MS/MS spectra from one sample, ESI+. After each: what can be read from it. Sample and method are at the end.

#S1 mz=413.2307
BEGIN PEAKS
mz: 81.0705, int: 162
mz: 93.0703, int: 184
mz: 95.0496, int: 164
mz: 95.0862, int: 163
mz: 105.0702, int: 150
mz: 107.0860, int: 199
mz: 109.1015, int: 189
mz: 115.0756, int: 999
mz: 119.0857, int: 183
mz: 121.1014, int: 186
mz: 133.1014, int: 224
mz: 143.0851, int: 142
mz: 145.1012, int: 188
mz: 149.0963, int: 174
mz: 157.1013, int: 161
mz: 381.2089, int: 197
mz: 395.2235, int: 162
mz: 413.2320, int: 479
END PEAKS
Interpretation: Best ion formula, uncertain: C25H33O5+. This ion alone may not settle the call. Observed at 10.2 min.
Peaks:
  m/z 413.2320 C25H33O5+ (precursor)
  m/z 395.2235 C25H31O4+ (H2O lost)
  m/z 149.0963 C10H13O+
  m/z 143.0851 C11H11+
  m/z 133.1014 C10H13+
  m/z 121.1014 C9H13+
  m/z 119.0857 C9H11+
  m/z 115.0756 C6H11O2+
  m/z 109.1015 C8H13+
  m/z 107.0860 C8H11+
  m/z 105.0702 C8H9+
  m/z 95.0862 C7H11+
  m/z 95.0496 C6H7O+
  m/z 93.0703 C7H9+
  m/z 81.0705 C6H9+

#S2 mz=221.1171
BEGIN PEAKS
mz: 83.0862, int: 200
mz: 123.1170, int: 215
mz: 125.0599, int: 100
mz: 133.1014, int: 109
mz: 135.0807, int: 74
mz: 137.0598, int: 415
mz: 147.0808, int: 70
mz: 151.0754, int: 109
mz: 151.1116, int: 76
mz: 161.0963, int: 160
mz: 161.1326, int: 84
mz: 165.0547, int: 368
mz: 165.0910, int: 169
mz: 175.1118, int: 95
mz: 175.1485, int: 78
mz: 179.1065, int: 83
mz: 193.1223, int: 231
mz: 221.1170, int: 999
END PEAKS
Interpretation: Ion formula C13H17O3+; adduct and structure open. A better scan would help confirm this. Observed at 10.2 min.
Peaks:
  m/z 221.1170 C13H17O3+ (precursor)
  m/z 193.1223 C12H17O2+ (CO lost)
  m/z 179.1065 C11H15O2+ (C2H2O lost)
  m/z 175.1118 C12H15O+ (CH2O2 lost)
  m/z 165.0910 C10H13O2+ (C3H4O lost)
  m/z 165.0547 C9H9O3+ (C4H8 lost)
  m/z 161.0963 C11H13O+ (C2H4O2 lost)
  m/z 151.1116 C10H15O+ (C3H2O2 lost)
  m/z 151.0754 C9H11O2+ (C4H6O lost)
  m/z 147.0808 C10H11O+ (C3H6O2 lost)
  m/z 137.0598 C8H9O2+ (C5H8O lost)
  m/z 135.0807 C9H11O+ (C4H6O2 lost)
  m/z 133.1014 C10H13+ (C3H4O3 lost)
  m/z 125.0599 C7H9O2+ (C6H8O lost)
  m/z 123.1170 C9H15+ (C4H2O3 lost)
  m/z 83.0862 C6H11+ (C7H6O3 lost)

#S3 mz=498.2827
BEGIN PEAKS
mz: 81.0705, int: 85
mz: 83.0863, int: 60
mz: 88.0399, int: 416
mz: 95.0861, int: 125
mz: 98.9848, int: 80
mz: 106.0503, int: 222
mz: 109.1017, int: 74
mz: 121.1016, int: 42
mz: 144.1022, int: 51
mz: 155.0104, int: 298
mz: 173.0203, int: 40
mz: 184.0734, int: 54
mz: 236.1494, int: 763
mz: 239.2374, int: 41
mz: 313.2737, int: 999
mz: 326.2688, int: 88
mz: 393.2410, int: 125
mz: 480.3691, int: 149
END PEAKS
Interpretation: Likely the lipid LPS 16:0 (C22H44NO9P, [M+H]+). Observed at 10.2 min.
Peaks:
  m/z 393.2410 C19H38O6P+ (C3H7NO3 lost)
  m/z 326.2688 C19H36NO3+ (C3H9O6P lost)
  m/z 313.2737 C19H37O3+ (C3H8NO6P lost)
  m/z 239.2374 C16H31O+
  m/z 236.1494 C10H22NO5+
  m/z 184.0734 C5H15NO4P+
  m/z 155.0104 C3H8O5P+
  m/z 144.1022 C7H14NO2+
  m/z 121.1016 C9H13+
  m/z 109.1017 C8H13+
  m/z 106.0503 C3H8NO3+
  m/z 98.9848 H4O4P+
  m/z 95.0861 C7H11+
  m/z 88.0399 C3H6NO2+
  m/z 83.0863 C6H11+
  m/z 81.0705 C6H9+

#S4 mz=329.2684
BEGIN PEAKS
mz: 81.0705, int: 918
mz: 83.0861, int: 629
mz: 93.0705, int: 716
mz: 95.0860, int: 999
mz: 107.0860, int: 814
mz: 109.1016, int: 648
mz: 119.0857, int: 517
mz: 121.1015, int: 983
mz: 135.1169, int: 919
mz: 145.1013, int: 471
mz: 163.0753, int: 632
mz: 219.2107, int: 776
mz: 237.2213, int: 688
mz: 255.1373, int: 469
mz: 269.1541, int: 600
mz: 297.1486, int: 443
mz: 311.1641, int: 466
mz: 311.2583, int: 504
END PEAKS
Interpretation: Likely formula C19H36O4 ([M+H]+, ion C19H37O4+). Class: Glycerolipids. Observed at 10.2 min.
Peaks:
  m/z 311.2583 C19H35O3+ (H2O lost)
  m/z 237.2213 C16H29O+ (C3H8O3 lost)
  m/z 219.2107 C16H27+ (C3H10O4 lost)
  m/z 135.1169 C10H15+ (C9H22O4 lost)
  m/z 121.1015 C9H13+
  m/z 119.0857 C9H11+
  m/z 109.1016 C8H13+
  m/z 107.0860 C8H11+
  m/z 95.0860 C7H11+
  m/z 93.0705 C7H9+
  m/z 83.0861 C6H11+
  m/z 81.0705 C6H9+

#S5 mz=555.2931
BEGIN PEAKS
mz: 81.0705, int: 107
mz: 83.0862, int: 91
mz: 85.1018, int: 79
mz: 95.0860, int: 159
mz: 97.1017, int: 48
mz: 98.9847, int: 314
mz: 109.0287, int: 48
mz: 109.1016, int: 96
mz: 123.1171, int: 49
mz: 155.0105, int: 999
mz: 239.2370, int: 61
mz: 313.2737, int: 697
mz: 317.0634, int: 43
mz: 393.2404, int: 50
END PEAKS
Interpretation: Likely the lipid LPI 16:0 (C25H49O12P, [M+H-H2O]+). Observed at 10.2 min.
Peaks:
  m/z 393.2404 C19H38O6P+ (C6H10O5 lost)
  m/z 317.0634 C9H18O10P+
  m/z 313.2737 C19H37O3+
  m/z 239.2370 C16H31O+
  m/z 155.0105 C3H8O5P+
  m/z 123.1171 C9H15+
  m/z 109.1016 C8H13+
  m/z 109.0287 C6H5O2+
  m/z 98.9847 H4O4P+
  m/z 97.1017 C7H13+
  m/z 95.0860 C7H11+
  m/z 85.1018 C6H13+
  m/z 83.0862 C6H11+
  m/z 81.0705 C6H9+

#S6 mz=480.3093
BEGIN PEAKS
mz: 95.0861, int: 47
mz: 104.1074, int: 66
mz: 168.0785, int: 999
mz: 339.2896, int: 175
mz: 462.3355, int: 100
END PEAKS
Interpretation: Tentatively the lipid LPE 18:1 (C23H46NO7P, [M+H]+). Observed at 10.2 min.
Peaks:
  m/z 339.2896 C21H39O3+ (C2H8NO4P lost)
  m/z 168.0785 C5H15NO3P+
  m/z 104.1074 C5H14NO+
  m/z 95.0861 C7H11+

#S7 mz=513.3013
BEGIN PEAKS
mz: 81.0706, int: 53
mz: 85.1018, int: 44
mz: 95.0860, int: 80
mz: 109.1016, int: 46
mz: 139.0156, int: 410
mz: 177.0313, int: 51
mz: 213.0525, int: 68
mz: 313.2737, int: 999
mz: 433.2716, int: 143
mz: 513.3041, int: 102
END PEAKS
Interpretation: By mass alone: 95.0860 C7H11+, 81.0706 C6H9+. Observed at 10.3 min.

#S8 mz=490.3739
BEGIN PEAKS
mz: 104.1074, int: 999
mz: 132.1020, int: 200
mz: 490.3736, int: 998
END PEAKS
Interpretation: Likely LDGCC 16:0, CCCCCCCCCCCCCCCC(=O)OCC(O)COC(OCC[N+](C)(C)C)C(=O)[O-] or a close isomer (C26H51NO7, [M+H]+). Observed at 10.3 min.
Peaks:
  m/z 490.3736 C26H52NO7+ (precursor)
  m/z 132.1020 C6H14NO2+
  m/z 104.1074 C5H14NO+
Candidates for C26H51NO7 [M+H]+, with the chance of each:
  LDGCC 16:0, CCCCCCCCCCCCCCCC(=O)OCC(O)COC(OCC[N+](C)(C)C)C(=O)[O-], p=84%
  other, p=16%

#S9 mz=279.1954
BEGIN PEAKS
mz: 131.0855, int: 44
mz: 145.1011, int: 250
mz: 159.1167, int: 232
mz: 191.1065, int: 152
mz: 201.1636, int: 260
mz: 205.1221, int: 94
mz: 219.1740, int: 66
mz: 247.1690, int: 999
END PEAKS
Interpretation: Ion formula C17H27O3+; adduct and structure open. Observed at 10.3 min.

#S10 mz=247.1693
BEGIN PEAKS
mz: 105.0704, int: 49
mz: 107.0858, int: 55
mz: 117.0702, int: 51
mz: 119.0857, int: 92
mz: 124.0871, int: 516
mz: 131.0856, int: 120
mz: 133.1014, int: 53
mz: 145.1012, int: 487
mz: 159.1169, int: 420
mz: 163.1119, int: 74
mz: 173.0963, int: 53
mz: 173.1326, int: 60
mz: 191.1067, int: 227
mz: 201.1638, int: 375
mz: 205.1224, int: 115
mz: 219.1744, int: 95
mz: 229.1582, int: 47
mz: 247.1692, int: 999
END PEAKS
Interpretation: Ion formula C16H23O2+; adduct and structure open. Observed at 10.3 min.
Peaks:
  m/z 247.1692 C16H23O2+ (precursor)
  m/z 219.1744 C15H23O+ (CO lost)
  m/z 205.1224 C13H17O2+ (C3H6 lost)
  m/z 201.1638 C15H21+ (CH2O2 lost)
  m/z 191.1067 C12H15O2+ (C4H8 lost)
  m/z 173.1326 C13H17+ (C3H6O2 lost)
  m/z 163.1119 C11H15O+ (C5H8O lost)
  m/z 159.1169 C12H15+ (C4H8O2 lost)
  m/z 133.1014 C10H13+ (C6H10O2 lost)
  m/z 131.0856 C10H11+ (C6H12O2 lost)
  m/z 119.0857 C9H11+ (C7H12O2 lost)
  m/z 117.0702 C9H9+ (C7H14O2 lost)
  m/z 107.0858 C8H11+ (C8H12O2 lost)
  m/z 105.0704 C8H9+ (C8H14O2 lost)

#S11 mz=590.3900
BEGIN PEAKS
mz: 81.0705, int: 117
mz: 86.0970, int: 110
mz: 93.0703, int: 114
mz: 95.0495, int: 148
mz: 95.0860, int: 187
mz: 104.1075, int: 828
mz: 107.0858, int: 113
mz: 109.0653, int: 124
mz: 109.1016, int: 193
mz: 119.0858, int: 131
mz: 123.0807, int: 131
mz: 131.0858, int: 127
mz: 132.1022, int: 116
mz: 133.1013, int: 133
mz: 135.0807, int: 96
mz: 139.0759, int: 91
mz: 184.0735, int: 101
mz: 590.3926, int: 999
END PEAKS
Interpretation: Candidate ion formulas, none certain: C30H56NO10+ 0.81. If C30H56NO10+: assigned ions: 139.0759 C8H11O2+, 135.0807 C9H11O+, 133.1013 C10H13+, 131.0858 C10H11+, 123.0807 C8H11O+, 119.0858 C9H11+, 109.1016 C8H13+, 109.0653 C7H9O+, 107.0858 C8H11+, 95.0860 C7H11+, 95.0495 C6H7O+, 93.0703 C7H9+, 81.0705 C6H9+. Observed at 10.3 min.

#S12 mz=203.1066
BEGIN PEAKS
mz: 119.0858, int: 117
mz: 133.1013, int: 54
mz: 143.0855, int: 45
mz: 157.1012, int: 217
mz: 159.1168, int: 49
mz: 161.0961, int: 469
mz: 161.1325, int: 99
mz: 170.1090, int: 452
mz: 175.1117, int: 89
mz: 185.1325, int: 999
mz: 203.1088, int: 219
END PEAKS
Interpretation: Ion formula C13H15O2+; adduct and structure open. Observed at 10.4 min.

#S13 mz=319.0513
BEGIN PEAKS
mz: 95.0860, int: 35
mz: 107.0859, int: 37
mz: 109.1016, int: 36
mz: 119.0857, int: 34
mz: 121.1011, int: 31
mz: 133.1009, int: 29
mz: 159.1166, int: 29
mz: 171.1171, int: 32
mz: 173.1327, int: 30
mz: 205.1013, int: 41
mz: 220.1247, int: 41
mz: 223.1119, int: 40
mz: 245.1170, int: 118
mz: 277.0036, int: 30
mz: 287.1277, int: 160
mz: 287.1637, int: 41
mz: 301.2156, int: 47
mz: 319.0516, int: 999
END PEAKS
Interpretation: By mass alone: 109.1016 C8H13+, 107.0859 C8H11+, 95.0860 C7H11+. Observed at 10.4 min.

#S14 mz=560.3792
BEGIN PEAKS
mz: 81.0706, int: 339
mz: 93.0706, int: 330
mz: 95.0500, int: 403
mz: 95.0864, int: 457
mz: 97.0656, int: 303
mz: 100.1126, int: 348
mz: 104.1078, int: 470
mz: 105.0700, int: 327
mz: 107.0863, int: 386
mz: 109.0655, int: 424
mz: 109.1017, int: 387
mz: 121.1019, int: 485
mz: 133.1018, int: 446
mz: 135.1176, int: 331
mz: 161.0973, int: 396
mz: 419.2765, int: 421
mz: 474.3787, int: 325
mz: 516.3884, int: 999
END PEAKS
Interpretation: Best ion formula, uncertain: C29H54NO9+. Observed at 10.4 min.
Peaks:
  m/z 474.3787 C26H52NO6+ (C3H2O3 lost)
  m/z 161.0973 C11H13O+
  m/z 135.1176 C10H15+
  m/z 133.1018 C10H13+
  m/z 121.1019 C9H13+
  m/z 109.1017 C8H13+
  m/z 109.0655 C7H9O+
  m/z 107.0863 C8H11+
  m/z 105.0700 C8H9+
  m/z 104.1078 C5H14NO+
  m/z 100.1126 C6H14N+
  m/z 97.0656 C6H9O+
  m/z 95.0864 C7H11+
  m/z 95.0500 C6H7O+
  m/z 93.0706 C7H9+
  m/z 81.0706 C6H9+

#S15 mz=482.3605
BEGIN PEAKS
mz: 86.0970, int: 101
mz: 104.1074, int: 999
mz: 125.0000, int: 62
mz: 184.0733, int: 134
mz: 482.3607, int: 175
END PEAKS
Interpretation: Likely the lipid LPC O-16:0 (C24H52NO6P, [M+H]+). Observed at 10.4 min.
Peaks:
  m/z 482.3607 C24H53NO6P+ (precursor)
  m/z 184.0733 C5H15NO4P+
  m/z 125.0000 C2H6O4P+
  m/z 104.1074 C5H14NO+
  m/z 86.0970 C5H12N+

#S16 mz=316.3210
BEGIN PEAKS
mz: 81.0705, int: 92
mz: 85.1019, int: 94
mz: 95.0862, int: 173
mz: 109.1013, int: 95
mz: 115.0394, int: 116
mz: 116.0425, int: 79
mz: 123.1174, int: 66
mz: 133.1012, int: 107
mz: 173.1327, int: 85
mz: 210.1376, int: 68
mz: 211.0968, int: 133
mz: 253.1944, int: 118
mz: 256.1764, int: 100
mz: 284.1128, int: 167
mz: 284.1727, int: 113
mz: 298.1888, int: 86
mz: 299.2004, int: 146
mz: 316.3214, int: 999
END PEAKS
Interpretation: Best ion formula, uncertain: C19H42NO2+. Observed at 10.4 min.

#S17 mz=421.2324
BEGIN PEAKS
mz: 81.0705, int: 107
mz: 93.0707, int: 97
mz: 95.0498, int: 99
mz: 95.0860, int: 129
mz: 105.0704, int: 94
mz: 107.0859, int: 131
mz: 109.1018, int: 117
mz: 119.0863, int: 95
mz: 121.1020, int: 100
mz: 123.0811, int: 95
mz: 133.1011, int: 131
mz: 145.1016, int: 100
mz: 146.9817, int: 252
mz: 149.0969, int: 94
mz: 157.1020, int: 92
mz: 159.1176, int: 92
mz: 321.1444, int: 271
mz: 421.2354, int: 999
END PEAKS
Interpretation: Likely formula C18H39O7P ([M+Na]+, ion C18H39NaO7P+). Observed at 10.4 min.
Peaks:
  m/z 421.2354 C18H39NaO7P+ (precursor)
  m/z 321.1444 C12H27NaO6P+ (C6H12O lost)
  m/z 159.1176 C12H15+
  m/z 149.0969 C10H13O+
  m/z 146.9817 C2H5NaO4P+
  m/z 133.1011 C10H13+
  m/z 123.0811 C8H11O+
  m/z 121.1020 C9H13+
  m/z 119.0863 C9H11+
  m/z 109.1018 C8H13+
  m/z 107.0859 C8H11+
  m/z 105.0704 C8H9+
  m/z 95.0860 C7H11+
  m/z 95.0498 C6H7O+
  m/z 93.0707 C7H9+
  m/z 81.0705 C6H9+
Candidates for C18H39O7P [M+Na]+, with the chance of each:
  Tri(butoxyethyl)phosphate, CCCCOCCOP(=O)(OCCOCCCC)OCCOCCCC, p=12%
  tris[2-(2-methylpropoxy)ethyl] phosphate, CC(C)COCCOP(=O)(OCCOCC(C)C)OCCOCC(C)C, p=3%
  other, p=85%

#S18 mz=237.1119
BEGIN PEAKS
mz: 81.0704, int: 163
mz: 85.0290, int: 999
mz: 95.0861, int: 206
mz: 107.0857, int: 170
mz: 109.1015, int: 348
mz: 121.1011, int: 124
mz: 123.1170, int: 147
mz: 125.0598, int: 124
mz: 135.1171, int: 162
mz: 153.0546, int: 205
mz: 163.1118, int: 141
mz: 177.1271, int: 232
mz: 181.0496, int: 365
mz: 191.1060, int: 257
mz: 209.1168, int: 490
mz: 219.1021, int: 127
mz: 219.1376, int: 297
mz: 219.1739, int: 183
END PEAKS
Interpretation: Likely formula C13H16O4 ([M+H]+, ion C13H17O4+). Observed at 10.4 min.
Peaks:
  m/z 219.1021 C13H15O3+ (H2O lost)
  m/z 181.0496 C9H9O4+ (C4H8 lost)
  m/z 163.1118 C11H15O+ (C2H2O3 lost)
  m/z 153.0546 C8H9O3+ (C5H8O lost)
  m/z 135.1171 C10H15+ (C3H2O4 lost)
  m/z 125.0598 C7H9O2+ (C6H8O2 lost)
  m/z 123.1170 C9H15+ (C4H2O4 lost)
  m/z 121.1011 C9H13+ (C4H4O4 lost)
  m/z 109.1015 C8H13+ (C5H4O4 lost)
  m/z 107.0857 C8H11+ (C5H6O4 lost)
  m/z 95.0861 C7H11+ (C6H6O4 lost)
  m/z 85.0290 C4H5O2+ (C9H12O2 lost)
  m/z 81.0704 C6H9+ (C7H8O4 lost)

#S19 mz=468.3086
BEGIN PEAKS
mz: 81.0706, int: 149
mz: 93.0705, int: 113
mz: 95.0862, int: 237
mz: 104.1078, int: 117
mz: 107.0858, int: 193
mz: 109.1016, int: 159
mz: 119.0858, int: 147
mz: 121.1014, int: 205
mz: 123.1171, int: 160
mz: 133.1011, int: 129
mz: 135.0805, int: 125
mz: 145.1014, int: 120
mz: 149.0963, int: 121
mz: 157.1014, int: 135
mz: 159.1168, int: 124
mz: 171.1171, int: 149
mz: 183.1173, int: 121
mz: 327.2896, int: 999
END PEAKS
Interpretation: Best ion formula, uncertain: C22H47NO7P+. Class: Glycerophospholipids. Observed at 10.4 min.
Peaks:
  m/z 327.2896 C20H39O3+ (C2H8NO4P lost)
  m/z 183.1173 C14H15+
  m/z 171.1171 C13H15+
  m/z 159.1168 C12H15+
  m/z 149.0963 C10H13O+
  m/z 135.0805 C9H11O+
  m/z 133.1011 C10H13+
  m/z 123.1171 C9H15+
  m/z 121.1014 C9H13+
  m/z 119.0858 C9H11+
  m/z 109.1016 C8H13+
  m/z 107.0858 C8H11+
  m/z 104.1078 C5H14NO+
  m/z 95.0862 C7H11+
  m/z 93.0705 C7H9+
  m/z 81.0706 C6H9+

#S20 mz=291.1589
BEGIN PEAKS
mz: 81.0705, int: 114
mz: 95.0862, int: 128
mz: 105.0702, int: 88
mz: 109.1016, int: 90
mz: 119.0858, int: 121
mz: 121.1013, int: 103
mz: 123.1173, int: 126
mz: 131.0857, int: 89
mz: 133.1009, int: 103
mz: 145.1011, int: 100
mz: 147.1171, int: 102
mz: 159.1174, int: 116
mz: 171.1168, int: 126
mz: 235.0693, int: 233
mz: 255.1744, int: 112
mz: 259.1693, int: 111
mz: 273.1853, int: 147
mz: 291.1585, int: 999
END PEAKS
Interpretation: Likely formula C17H22O4 ([M+H]+, ion C17H23O4+). Observed at 10.5 min.
Peaks:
  m/z 291.1585 C17H23O4+ (precursor)
  m/z 171.1168 C13H15+ (C4H8O4 lost)
  m/z 159.1174 C12H15+ (C5H8O4 lost)
  m/z 147.1171 C11H15+ (C6H8O4 lost)
  m/z 133.1009 C10H13+ (C7H10O4 lost)
  m/z 131.0857 C10H11+ (C7H12O4 lost)
  m/z 123.1173 C9H15+ (C8H8O4 lost)
  m/z 121.1013 C9H13+ (C8H10O4 lost)
  m/z 119.0858 C9H11+ (C8H12O4 lost)
  m/z 109.1016 C8H13+ (C9H10O4 lost)
  m/z 105.0702 C8H9+ (C9H14O4 lost)
  m/z 95.0862 C7H11+ (C10H12O4 lost)
  m/z 81.0705 C6H9+

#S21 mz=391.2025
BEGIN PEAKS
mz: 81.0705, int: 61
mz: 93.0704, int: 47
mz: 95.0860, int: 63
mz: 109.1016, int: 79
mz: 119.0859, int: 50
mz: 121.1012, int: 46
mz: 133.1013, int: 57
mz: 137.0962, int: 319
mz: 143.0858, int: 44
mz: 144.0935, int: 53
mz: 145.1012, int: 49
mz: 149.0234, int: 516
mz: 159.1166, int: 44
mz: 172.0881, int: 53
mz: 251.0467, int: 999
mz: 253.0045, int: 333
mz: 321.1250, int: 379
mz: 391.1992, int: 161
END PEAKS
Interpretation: Likely formula C22H31O4P ([M+H]+, ion C22H32O4P+). Class: Organic phosphoric acids and derivatives. Observed at 10.5 min.
Peaks:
  m/z 321.1250 C17H22O4P+ (C5H10 lost)
  m/z 251.0467 C12H12O4P+ (C10H20 lost)
  m/z 159.1166 C12H15+
  m/z 143.0858 C11H11+
  m/z 137.0962 C9H13O+
  m/z 133.1013 C10H13+
  m/z 121.1012 C9H13+
  m/z 119.0859 C9H11+
  m/z 109.1016 C8H13+
  m/z 95.0860 C7H11+
  m/z 93.0704 C7H9+
  m/z 81.0705 C6H9+
Candidates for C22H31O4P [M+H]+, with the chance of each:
  bis[4-(2-methylbutan-2-yl)phenyl] hydrogen phosphate, CCC(C)(C)c1ccc(OP(=O)(O)Oc2ccc(C(C)(C)CC)cc2)cc1, p=11%
  other, p=89%

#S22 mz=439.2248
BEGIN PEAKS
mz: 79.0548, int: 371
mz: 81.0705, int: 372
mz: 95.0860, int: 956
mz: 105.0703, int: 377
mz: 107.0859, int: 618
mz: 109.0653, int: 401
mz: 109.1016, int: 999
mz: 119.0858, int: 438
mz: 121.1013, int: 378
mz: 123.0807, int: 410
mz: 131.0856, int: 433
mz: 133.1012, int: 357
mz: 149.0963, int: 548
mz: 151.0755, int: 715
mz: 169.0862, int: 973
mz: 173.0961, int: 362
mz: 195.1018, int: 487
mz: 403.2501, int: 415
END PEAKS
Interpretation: Candidate ion formulas, none certain: C23H36O6P+ 0.21. Neutral losses: HCl to 403.2501. By mass alone: 149.0963 C10H13O+, 133.1012 C10H13+, 131.0856 C10H11+, 123.0807 C8H11O+, 121.1013 C9H13+, 119.0858 C9H11+, 109.1016 C8H13+, 109.0653 C7H9O+, 107.0859 C8H11+, 105.0703 C8H9+, 95.0860 C7H11+, 81.0705 C6H9+, 79.0548 C6H7+. Observed at 10.5 min.

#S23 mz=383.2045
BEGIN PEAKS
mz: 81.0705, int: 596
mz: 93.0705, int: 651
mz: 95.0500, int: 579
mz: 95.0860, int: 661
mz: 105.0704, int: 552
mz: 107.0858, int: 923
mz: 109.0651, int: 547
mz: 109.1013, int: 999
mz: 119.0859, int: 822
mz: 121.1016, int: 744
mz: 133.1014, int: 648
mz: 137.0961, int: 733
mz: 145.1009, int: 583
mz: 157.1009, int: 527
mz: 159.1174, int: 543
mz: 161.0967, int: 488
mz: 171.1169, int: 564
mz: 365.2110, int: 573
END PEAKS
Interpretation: [M+Na]+ of C18H32O7; a weak lead is Tributyl citrate, CCCCOC(=O)CC(O)(CC(=O)OCCCC)C(=O)OCCCC or something close to it. This ion alone may not settle the call. Observed at 10.5 min.
Peaks:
  m/z 171.1169 C13H15+
  m/z 161.0967 C11H13O+
  m/z 159.1174 C12H15+
  m/z 137.0961 C9H13O+
  m/z 133.1014 C10H13+
  m/z 121.1016 C9H13+
  m/z 119.0859 C9H11+
  m/z 109.1013 C8H13+
  m/z 109.0651 C7H9O+
  m/z 107.0858 C8H11+
  m/z 105.0704 C8H9+
  m/z 95.0860 C7H11+
  m/z 95.0500 C6H7O+
  m/z 93.0705 C7H9+
  m/z 81.0705 C6H9+

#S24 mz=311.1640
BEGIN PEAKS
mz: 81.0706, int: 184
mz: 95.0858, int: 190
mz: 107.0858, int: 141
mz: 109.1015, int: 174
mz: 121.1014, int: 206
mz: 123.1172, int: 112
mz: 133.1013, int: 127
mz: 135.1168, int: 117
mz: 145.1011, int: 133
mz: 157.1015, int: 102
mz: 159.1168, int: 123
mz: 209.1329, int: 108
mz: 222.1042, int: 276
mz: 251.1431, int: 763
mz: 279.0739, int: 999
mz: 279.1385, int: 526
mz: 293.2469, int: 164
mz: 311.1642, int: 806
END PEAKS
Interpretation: Ion formula C20H23O3+; adduct and structure open. Observed at 10.6 min.
Peaks:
  m/z 311.1642 C20H23O3+ (precursor)
  m/z 279.1385 C19H19O2+ (CH4O lost)
  m/z 251.1431 C18H19O+ (C2H4O2 lost)
  m/z 222.1042 C16H14O+•
  m/z 209.1329 C16H17+ (C4H6O3 lost)
  m/z 159.1168 C12H15+ (C8H8O3 lost)
  m/z 135.1168 C10H15+ (C10H8O3 lost)
  m/z 133.1013 C10H13+ (C10H10O3 lost)
  m/z 123.1172 C9H15+ (C11H8O3 lost)
  m/z 121.1014 C9H13+ (C11H10O3 lost)
  m/z 109.1015 C8H13+
  m/z 107.0858 C8H11+
  m/z 95.0858 C7H11+
  m/z 81.0706 C6H9+

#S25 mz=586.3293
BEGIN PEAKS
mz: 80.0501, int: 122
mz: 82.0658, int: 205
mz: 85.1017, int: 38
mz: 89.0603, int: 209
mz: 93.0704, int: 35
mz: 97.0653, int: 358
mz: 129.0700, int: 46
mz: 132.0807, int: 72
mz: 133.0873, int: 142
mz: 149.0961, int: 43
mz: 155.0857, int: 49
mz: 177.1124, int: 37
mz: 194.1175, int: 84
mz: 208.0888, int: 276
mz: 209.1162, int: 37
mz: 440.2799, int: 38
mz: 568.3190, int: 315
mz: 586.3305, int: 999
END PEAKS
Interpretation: By mass alone: 155.0857 C12H11+, 132.0807 C9H10N+, 129.0700 C10H9+, 97.0653 C6H9O+, 93.0704 C7H9+, 89.0603 C4H9O2+, 85.1017 C6H13+, 82.0658 C5H8N+, 80.0501 C5H6N+. Commonly read as 89.0603 (polyethylene glycol unit), though other structures fit. Observed at 10.6 min.

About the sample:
Source given for the study: environmental samples
Instrument: Q Exactive
Study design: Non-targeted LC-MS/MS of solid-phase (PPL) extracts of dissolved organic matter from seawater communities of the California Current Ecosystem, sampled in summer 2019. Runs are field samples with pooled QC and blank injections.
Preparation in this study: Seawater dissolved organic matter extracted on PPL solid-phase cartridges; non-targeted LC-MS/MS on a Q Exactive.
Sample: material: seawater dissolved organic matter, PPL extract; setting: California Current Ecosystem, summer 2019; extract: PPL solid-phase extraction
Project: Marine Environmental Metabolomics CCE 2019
